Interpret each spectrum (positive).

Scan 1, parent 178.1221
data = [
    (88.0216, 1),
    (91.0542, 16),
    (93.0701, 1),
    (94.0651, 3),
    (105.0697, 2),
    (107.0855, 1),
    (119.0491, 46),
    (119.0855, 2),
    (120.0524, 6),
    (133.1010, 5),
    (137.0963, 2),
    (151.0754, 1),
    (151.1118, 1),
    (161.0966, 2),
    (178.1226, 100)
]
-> Fragments with one fitting formula: 133.1010 C10H13+, 119.0855 C9H11+, 94.0651 C6H8N+, 91.0542 C7H7+. Possible markers: 91.0542 (benzyl or tropylium). It comes off at 368 s.

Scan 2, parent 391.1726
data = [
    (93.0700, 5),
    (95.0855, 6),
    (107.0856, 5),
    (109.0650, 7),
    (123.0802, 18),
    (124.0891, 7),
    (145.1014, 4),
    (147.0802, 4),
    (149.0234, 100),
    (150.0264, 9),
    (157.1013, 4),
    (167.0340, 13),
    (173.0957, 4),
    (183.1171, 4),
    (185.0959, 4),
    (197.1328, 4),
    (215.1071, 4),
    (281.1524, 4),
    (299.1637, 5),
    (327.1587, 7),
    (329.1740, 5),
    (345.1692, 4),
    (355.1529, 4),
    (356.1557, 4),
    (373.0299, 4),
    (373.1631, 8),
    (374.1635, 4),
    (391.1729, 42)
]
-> Fragments with one fitting formula: 95.0855 C7H11+. It comes off at 370 s.

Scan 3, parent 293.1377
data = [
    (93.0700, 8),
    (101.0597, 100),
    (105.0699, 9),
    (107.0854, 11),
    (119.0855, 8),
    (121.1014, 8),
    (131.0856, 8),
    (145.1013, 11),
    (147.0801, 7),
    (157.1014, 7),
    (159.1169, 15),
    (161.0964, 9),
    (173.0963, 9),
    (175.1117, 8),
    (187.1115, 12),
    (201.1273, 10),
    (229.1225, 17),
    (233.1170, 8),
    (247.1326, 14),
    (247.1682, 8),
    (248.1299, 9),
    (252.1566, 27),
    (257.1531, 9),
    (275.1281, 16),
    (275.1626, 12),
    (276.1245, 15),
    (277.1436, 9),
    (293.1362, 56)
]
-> Fragments with one fitting formula: 159.1169 C12H15+, 145.1013 C11H13+, 131.0856 C10H11+, 121.1014 C9H13+, 119.0855 C9H11+, 107.0854 C8H11+, 105.0699 C8H9+, 93.0700 C7H9+. It comes off at 370 s.

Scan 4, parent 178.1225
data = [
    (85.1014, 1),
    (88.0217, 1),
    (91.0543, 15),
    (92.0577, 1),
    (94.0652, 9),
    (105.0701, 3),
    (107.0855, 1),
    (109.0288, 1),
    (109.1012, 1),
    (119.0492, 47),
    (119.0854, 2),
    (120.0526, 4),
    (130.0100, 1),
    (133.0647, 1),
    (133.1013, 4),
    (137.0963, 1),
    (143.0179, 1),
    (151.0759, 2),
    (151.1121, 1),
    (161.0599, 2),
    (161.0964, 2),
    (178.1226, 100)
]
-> Fragments with one fitting formula: 133.1013 C10H13+, 119.0854 C9H11+, 105.0701 C8H9+, 94.0652 C6H8N+, 91.0543 C7H7+. Possible markers: 91.0543 (benzyl or tropylium). It comes off at 374 s.

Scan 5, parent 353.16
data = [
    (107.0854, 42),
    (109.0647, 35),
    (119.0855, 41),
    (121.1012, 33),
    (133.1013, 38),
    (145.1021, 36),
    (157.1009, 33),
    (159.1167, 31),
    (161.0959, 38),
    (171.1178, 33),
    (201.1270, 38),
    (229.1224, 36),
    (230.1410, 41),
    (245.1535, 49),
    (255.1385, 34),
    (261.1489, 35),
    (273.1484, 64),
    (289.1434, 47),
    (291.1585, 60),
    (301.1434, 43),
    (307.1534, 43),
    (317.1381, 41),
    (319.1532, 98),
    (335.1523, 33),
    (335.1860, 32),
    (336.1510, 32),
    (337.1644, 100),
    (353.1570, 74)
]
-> Likely calcium adduct ion: CaC12H29N2O7+. It comes off at 374 s.

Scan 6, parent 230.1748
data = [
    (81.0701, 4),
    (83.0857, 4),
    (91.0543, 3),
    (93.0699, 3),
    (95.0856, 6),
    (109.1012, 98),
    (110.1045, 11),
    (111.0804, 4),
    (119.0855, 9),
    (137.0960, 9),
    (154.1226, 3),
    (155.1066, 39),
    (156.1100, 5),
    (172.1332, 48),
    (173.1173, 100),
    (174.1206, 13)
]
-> Fragments with one fitting formula: 109.1012 C8H13+, 95.0856 C7H11+. It comes off at 375 s.

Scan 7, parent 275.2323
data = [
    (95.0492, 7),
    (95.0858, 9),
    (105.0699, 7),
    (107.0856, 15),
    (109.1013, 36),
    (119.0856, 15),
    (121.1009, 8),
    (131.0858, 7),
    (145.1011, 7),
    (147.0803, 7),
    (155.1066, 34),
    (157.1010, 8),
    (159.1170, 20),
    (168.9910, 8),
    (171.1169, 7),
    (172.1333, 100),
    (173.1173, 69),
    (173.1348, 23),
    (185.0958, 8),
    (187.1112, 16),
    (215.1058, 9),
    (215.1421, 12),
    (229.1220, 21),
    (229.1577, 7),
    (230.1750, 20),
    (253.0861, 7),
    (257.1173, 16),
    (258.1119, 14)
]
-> Unassigned. It comes off at 377 s.

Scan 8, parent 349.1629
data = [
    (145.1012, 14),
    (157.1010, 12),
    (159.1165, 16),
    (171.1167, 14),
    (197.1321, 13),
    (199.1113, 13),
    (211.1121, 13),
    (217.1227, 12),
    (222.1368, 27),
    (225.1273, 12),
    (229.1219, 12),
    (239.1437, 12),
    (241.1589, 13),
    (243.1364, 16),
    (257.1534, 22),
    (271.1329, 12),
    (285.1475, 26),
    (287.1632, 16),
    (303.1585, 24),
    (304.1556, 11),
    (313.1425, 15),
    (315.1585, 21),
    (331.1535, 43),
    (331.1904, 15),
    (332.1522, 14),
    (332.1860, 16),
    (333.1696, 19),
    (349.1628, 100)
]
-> Fragments with one fitting formula: 171.1167 C13H15+, 159.1165 C12H15+, 157.1010 C12H13+, 145.1012 C11H13+. It comes off at 377 s.

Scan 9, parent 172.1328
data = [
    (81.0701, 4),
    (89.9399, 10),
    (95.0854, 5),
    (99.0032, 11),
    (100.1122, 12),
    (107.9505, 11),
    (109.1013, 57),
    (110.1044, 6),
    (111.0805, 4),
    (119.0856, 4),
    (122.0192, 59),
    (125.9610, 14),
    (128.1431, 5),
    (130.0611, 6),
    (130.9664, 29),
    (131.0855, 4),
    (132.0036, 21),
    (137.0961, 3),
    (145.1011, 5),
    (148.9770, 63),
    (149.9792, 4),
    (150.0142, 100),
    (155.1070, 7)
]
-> Fragments with one fitting formula: 155.1070 C9H15O2+, 128.1431 C8H18N+, 109.1013 C8H13+, 100.1122 C6H14N+, 95.0854 C7H11+. It comes off at 378 s.

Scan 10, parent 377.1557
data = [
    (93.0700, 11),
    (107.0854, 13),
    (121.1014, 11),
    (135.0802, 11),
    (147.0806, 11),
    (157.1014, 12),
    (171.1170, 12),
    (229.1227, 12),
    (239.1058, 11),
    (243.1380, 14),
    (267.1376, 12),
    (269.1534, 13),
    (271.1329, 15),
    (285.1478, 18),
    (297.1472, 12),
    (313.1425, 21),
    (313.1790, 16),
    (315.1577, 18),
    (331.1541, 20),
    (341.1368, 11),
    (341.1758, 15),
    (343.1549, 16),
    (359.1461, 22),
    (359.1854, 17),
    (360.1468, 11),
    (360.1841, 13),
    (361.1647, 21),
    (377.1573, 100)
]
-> Reads as metal adduct ion. It comes off at 378 s.

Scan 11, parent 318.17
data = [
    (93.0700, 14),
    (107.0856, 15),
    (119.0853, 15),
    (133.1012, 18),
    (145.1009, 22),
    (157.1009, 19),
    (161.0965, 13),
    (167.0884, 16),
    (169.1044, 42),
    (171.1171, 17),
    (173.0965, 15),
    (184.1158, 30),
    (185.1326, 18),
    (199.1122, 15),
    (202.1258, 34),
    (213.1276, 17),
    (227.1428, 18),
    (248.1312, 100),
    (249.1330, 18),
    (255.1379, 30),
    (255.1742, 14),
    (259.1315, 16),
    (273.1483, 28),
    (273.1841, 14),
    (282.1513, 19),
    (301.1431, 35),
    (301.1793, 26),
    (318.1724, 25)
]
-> Fragments with one fitting formula: 171.1171 C13H15+, 157.1009 C12H13+, 145.1009 C11H13+, 133.1012 C10H13+, 119.0853 C9H11+, 107.0856 C8H11+, 93.0700 C7H9+. It comes off at 379 s.

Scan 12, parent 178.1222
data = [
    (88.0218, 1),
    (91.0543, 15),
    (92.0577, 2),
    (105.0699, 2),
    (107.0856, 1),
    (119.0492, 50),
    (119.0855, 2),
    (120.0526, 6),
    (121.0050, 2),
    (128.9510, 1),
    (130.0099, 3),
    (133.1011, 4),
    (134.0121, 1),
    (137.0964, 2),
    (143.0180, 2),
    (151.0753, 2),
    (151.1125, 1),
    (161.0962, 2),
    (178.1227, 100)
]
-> Fragments with one fitting formula: 133.1011 C10H13+, 91.0543 C7H7+. Possible markers: 91.0543 (benzyl or tropylium). It comes off at 380 s.

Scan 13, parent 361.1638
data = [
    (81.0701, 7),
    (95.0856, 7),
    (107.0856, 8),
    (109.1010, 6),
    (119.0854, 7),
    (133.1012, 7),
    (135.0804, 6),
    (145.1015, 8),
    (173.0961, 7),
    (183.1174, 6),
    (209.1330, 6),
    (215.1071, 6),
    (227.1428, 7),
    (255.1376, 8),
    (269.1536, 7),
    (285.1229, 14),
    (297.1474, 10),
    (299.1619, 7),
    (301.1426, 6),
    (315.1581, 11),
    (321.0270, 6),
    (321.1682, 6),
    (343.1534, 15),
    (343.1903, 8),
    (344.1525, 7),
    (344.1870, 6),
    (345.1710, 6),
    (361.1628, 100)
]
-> Fragments with one fitting formula: 145.1015 C11H13+, 133.1012 C10H13+, 119.0854 C9H11+, 109.1010 C8H13+, 107.0856 C8H11+, 95.0856 C7H11+, 81.0701 C6H9+. It comes off at 380 s.

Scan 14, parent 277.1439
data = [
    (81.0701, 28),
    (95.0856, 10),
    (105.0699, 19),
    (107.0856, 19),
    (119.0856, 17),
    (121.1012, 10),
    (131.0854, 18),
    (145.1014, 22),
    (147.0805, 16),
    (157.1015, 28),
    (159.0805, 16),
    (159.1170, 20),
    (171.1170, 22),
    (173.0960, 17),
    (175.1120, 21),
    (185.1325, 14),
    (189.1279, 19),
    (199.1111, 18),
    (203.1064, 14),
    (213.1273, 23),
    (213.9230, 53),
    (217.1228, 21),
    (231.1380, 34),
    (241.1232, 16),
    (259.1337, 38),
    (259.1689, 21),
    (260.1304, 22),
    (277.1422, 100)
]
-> Fragments with one fitting formula: 171.1170 C13H15+, 159.1170 C12H15+, 157.1015 C12H13+, 145.1014 C11H13+, 131.0854 C10H11+, 107.0856 C8H11+, 105.0699 C8H9+, 81.0701 C6H9+. It comes off at 380 s.

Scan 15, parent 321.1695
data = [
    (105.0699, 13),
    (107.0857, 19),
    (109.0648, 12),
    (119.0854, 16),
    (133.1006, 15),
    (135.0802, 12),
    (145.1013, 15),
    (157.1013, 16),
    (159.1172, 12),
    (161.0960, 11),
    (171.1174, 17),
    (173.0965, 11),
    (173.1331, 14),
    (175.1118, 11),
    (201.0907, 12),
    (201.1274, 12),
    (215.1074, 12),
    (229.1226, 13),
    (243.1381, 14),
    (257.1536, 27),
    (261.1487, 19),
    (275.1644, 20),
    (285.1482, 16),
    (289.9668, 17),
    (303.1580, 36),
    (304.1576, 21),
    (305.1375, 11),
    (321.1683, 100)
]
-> Fragments with one fitting formula: 173.1331 C13H17+, 171.1174 C13H15+, 157.1013 C12H13+, 145.1013 C11H13+, 133.1006 C10H13+, 119.0854 C9H11+, 107.0857 C8H11+, 105.0699 C8H9+. It comes off at 383 s.

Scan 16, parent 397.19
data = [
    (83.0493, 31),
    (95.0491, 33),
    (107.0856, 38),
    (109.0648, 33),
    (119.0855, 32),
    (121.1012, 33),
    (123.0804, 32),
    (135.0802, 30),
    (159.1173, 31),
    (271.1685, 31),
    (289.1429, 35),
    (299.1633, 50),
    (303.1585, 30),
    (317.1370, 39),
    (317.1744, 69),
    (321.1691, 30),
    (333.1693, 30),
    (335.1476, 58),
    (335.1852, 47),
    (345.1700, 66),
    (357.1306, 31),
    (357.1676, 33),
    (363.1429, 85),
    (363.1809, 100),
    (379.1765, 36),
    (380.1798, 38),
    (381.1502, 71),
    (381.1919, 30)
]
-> Fragments with one fitting formula: 159.1173 C12H15+, 121.1012 C9H13+, 119.0855 C9H11+, 107.0856 C8H11+. It comes off at 383 s.

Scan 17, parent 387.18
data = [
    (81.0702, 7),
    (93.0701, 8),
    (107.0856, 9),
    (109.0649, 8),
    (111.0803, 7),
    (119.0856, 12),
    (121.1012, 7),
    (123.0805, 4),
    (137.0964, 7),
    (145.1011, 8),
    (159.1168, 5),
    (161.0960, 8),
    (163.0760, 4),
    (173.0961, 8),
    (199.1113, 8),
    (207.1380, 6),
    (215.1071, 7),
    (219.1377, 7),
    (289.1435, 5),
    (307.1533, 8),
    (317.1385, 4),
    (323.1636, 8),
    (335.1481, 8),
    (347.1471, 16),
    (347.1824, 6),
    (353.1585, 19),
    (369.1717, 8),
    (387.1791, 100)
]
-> Fragments with one fitting formula: 159.1168 C12H15+, 145.1011 C11H13+, 137.0964 C9H13O+, 121.1012 C9H13+, 119.0856 C9H11+, 107.0856 C8H11+, 93.0701 C7H9+, 81.0702 C6H9+. It comes off at 383 s.

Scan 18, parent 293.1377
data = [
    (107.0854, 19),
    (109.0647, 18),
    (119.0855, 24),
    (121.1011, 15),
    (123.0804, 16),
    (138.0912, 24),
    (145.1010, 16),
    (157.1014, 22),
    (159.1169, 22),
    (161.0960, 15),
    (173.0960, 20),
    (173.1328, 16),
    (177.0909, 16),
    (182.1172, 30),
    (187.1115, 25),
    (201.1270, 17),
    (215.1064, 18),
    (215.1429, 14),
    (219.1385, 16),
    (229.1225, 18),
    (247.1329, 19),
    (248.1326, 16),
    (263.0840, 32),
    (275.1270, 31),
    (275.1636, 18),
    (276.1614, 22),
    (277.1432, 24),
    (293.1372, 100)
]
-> Fragments with one fitting formula: 173.1328 C13H17+, 159.1169 C12H15+, 157.1014 C12H13+, 145.1010 C11H13+, 121.1011 C9H13+, 119.0855 C9H11+, 107.0854 C8H11+. It comes off at 384 s.

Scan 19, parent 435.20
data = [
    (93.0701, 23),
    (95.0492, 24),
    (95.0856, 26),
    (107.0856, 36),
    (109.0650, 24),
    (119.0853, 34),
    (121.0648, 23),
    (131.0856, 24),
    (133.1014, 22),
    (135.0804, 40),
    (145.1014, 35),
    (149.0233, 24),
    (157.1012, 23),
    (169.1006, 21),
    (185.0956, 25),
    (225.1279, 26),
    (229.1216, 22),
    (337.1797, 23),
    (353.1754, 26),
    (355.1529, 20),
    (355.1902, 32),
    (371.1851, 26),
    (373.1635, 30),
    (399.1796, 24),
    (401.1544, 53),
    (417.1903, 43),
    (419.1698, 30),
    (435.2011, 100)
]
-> Fragments with one fitting formula: 157.1012 C12H13+, 145.1014 C11H13+, 131.0856 C10H11+, 119.0853 C9H11+, 109.0650 C7H9O+, 107.0856 C8H11+, 95.0856 C7H11+, 93.0701 C7H9+. It comes off at 384 s.

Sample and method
Source given for the study: environmental samples
Instrument: Q Exactive
Preparation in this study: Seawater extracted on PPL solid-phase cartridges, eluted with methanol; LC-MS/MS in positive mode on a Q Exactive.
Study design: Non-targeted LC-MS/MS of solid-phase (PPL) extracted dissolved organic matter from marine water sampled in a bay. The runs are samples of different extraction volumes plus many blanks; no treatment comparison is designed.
Extract: PPL solid-phase extraction
Material: seawater dissolved organic matter
Method: positive mode
Dataset: Marine DOM Hawaii K-Bay Survey
Keywords: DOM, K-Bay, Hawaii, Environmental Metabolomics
